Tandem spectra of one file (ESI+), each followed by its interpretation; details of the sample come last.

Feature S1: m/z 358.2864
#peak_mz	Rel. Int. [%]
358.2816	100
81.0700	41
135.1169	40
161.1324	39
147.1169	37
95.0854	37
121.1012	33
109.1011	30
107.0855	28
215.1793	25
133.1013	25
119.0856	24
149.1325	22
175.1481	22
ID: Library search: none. No formula scored well. By mass alone: 161.1324 C12H17+, 149.1325 C11H17+, 147.1169 C11H15+, 135.1169 C10H15+, 133.1013 C10H13+, 121.1012 C9H13+, 119.0856 C9H11+, 109.1011 C8H13+, 107.0855 C8H11+, 95.0854 C7H11+, 81.0700 C6H9+. Retention time: 4.5 min.

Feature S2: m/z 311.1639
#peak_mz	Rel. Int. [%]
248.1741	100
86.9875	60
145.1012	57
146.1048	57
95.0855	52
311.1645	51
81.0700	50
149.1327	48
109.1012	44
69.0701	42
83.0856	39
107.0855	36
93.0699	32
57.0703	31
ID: Tentative composition C18H24NaO3+. Another ion of the same compound would help confirm this. Retention time: 4.8 min.
Fragment ions: m/z 57.0703 C4H9+; m/z 69.0701 C5H9+; m/z 81.0700 C6H9+; m/z 83.0856 C6H11+; m/z 93.0699 C7H9+; m/z 95.0855 C7H11+; m/z 107.0855 C8H11+; m/z 109.1012 C8H13+; m/z 145.1012 C11H13+; m/z 149.1327 C11H17+; m/z 311.1645 C18H24NaO3+ precursor

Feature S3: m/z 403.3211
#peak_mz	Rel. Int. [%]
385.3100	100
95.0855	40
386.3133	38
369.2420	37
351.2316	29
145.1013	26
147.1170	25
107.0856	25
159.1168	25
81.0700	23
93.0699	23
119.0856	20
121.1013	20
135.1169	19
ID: Tentatively CC(CCC(O)CCO)C1CCC2C3C(O)CC4CC(O)CCC4(C)C3CC(O)C12C or a related isomer (C26H46O5, [M+H-2H2O]+). Retention time: 3.8 min.
Fragment ions: m/z 81.0700 C6H9+; m/z 93.0699 C7H9+; m/z 95.0855 C7H11+; m/z 107.0856 C8H11+; m/z 119.0856 C9H11+; m/z 121.1013 C9H13+; m/z 135.1169 C10H15+; m/z 145.1013 C11H13+; m/z 147.1170 C11H15+; m/z 159.1168 C12H15+; m/z 385.3100 C26H41O2+

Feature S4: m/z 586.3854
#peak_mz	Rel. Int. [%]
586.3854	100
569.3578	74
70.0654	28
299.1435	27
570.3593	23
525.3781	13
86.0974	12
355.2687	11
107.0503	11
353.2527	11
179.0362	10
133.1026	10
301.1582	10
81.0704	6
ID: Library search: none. No formula scored well. Mass differences fit NH3 to 569.3578. By mass alone: 86.0974 C5H12N+, 81.0704 C6H9+, 70.0654 C4H8N+. Possible markers: 86.0974 (leucine or isoleucine immonium), 70.0654 (proline immonium). Retention time: 3.9 min.

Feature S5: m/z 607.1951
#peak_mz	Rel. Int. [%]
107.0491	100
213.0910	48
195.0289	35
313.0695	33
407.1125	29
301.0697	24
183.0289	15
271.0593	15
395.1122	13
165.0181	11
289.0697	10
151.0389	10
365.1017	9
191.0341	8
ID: Ion C36H31O9+, likely [M+H]+ of C36H30O9; structure open. Retention time: 4.9 min.
Fragment ions: m/z 107.0491 C7H7O+; m/z 151.0389 C8H7O3+; m/z 165.0181 C8H5O4+; m/z 183.0289 C8H7O5+; m/z 191.0341 C10H7O4+; m/z 195.0289 C9H7O5+; m/z 213.0910 C14H13O2+; m/z 271.0593 C15H11O5+; m/z 289.0697 C15H13O6+; m/z 301.0697 C16H13O6+; m/z 313.0695 C17H13O6+; m/z 365.1017 C21H17O6+; m/z 395.1122 C22H19O7+; m/z 407.1125 C23H19O7+

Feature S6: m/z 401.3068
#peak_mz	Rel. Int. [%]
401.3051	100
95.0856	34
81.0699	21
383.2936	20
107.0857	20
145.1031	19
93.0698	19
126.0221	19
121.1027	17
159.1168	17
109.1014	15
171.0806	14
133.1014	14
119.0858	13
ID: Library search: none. No formula scored well. By mass alone: 159.1168 C12H15+, 133.1014 C10H13+, 119.0858 C9H11+, 109.1014 C8H13+, 107.0857 C8H11+, 95.0856 C7H11+, 93.0698 C7H9+, 81.0699 C6H9+. Retention time: 3.7 min.

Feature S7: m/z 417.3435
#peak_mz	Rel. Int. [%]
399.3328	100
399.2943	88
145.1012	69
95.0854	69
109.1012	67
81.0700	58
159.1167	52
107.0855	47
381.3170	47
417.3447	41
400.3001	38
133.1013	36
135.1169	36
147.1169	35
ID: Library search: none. No formula scored well. Mass differences fit H2O to 399.3328. By mass alone: 159.1167 C12H15+, 147.1169 C11H15+, 145.1012 C11H13+, 135.1169 C10H15+, 133.1013 C10H13+, 109.1012 C8H13+, 107.0855 C8H11+, 95.0854 C7H11+, 81.0700 C6H9+. Retention time: 4.5 min.

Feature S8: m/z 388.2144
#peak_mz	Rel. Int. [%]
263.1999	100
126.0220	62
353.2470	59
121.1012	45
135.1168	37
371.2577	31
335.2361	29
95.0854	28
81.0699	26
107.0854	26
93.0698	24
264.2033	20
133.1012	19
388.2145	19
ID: Tentative composition C19H34NO5S+. Retention time: 4.4 min.
Fragment ions: m/z 81.0699 C6H9+; m/z 93.0698 C7H9+; m/z 95.0854 C7H11+; m/z 107.0854 C8H11+; m/z 121.1012 C9H13+; m/z 126.0220 C2H8NO3S+; m/z 133.1012 C10H13+; m/z 135.1168 C10H15+; m/z 263.1999 C17H27O2+; m/z 388.2145 C19H34NO5S+ precursor

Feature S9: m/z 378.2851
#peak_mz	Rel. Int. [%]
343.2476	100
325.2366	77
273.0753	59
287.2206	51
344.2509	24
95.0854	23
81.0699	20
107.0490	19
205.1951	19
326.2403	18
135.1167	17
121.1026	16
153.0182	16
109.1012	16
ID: A weak lead: MG 16:1;O2, C19H36O6, [M+NH4]+. Retention time: 4.9 min.
Fragment ions: m/z 81.0699 C6H9+; m/z 95.0854 C7H11+; m/z 107.0490 C7H7O+; m/z 109.1012 C8H13+; m/z 135.1167 C10H15+; m/z 205.1951 C15H25+; m/z 287.2206 C16H31O4+; m/z 325.2366 C19H33O4+; m/z 343.2476 C19H35O5+

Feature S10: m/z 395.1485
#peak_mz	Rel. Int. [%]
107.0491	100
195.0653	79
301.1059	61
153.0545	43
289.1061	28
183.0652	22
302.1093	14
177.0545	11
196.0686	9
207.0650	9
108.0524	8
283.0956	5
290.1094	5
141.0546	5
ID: [M+H]+ of C23H22O6; best candidate, uncertain: COc1cc(O)c(Cc2ccccc2O)c(O)c1C(=O)CCc1ccc(O)cc1. Retention time: 4.9 min.
Candidates for C23H22O6 [M+H]+, with the chance of each: COc1cc(O)c(Cc2ccccc2O)c(O)c1C(=O)CCc1ccc(O)cc1: 59%; other: 41%
Fragment ions: m/z 107.0491 C7H7O+; m/z 141.0546 C7H9O3+; m/z 153.0545 C8H9O3+; m/z 177.0545 C10H9O3+; m/z 183.0652 C9H11O4+; m/z 195.0653 C10H11O4+; m/z 207.0650 C11H11O4+; m/z 283.0956 C17H15O4+; m/z 289.1061 C16H17O5+; m/z 301.1059 C17H17O5+

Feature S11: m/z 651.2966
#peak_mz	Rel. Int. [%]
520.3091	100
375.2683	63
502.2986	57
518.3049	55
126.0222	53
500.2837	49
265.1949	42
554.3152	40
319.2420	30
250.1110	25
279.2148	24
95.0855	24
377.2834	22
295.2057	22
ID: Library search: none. No formula scored well. By mass alone: 95.0855 C7H11+. Retention time: 3.8 min.

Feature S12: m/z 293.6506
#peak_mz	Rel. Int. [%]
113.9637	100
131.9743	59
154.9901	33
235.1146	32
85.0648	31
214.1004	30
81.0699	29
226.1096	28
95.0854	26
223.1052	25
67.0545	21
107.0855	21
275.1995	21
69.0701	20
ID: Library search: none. No formula scored well. By mass alone: 81.0699 C6H9+, 69.0701 C5H9+, 67.0545 C5H7+. Retention time: 4.2 min.

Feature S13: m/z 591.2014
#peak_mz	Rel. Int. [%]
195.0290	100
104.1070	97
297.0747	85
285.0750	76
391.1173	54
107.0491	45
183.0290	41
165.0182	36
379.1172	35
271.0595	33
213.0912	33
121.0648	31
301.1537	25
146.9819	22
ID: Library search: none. Candidate ion formulas, none certain: C24H35N2O15+ (93% of fragment height). By mass alone: 104.1070 C5H14NO+. Possible markers: 104.1070 (choline). Retention time: 5.1 min.

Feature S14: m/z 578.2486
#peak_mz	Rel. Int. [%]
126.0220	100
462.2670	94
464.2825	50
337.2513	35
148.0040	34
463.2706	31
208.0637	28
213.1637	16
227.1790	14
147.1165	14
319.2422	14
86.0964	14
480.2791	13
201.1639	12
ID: Ion C26H44NO9S2+, likely [M+H-H2O]+ of C26H45NO10S2; structure open. This scan alone may not settle the call. Retention time: 3.8 min.
Candidates, with the chance of each: 3-Sulfocholyltaurine, CC(CCC(=O)NCCS(=O)(=O)O)C1CCC2C3C(O)CC4CC(OS(=O)(=O)O)CCC4(C)C3CC(O)C12C as [M+H-H2O]+: 15%; CC(CCC(=O)NCCS(=O)(=O)O)C1CCC2C3C(OS(=O)(=O)O)CC4CC(O)CCC4(C)C3CC(O)C12C as [M+H-H2O]+: 5%; CC(CCC(=O)NCCS(=O)(=O)O)C1CCC2C3C(O)C=C4CC(OS(=O)(=O)O)CCC4(C)C3CCC12C as [M+H]+: 5%; other: 75%
Fragment ions: m/z 86.0964 C5H12N+; m/z 126.0220 C2H8NO3S+; m/z 147.1165 C11H15+; m/z 201.1639 C15H21+; m/z 208.0637 C7H14NO4S+; m/z 213.1637 C16H21+; m/z 227.1790 C17H23+; m/z 319.2422 C24H31+; m/z 337.2513 C24H33O+; m/z 462.2670 C22H40NO9+; m/z 464.2825 C22H42NO9+; m/z 480.2791 C26H42NO5S+

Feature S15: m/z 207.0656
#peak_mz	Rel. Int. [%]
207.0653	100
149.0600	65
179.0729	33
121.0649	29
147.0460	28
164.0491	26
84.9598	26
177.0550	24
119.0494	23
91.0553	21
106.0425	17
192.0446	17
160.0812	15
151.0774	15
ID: Tentative composition C11H11O4+. This scan alone may not settle the call. Retention time: 3.6 min.

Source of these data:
Organism: Mus musculus
MS platform: Q-Exactive
Preparation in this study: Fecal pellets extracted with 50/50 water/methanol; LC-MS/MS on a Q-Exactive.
Setting: In chamber
Material: feces
Cage: 9
Extract: 50/50 water/methanol
Medium: high-fat diet
Treatment: intermittent hypoxia (IHH)
Dose: 4 weeks
Latitude and longitude as deposited: 32.84 N, 117.26 W
Genotype: LDLR knockout
Time: collection 8
Project: Mouse Fecal Metabolites
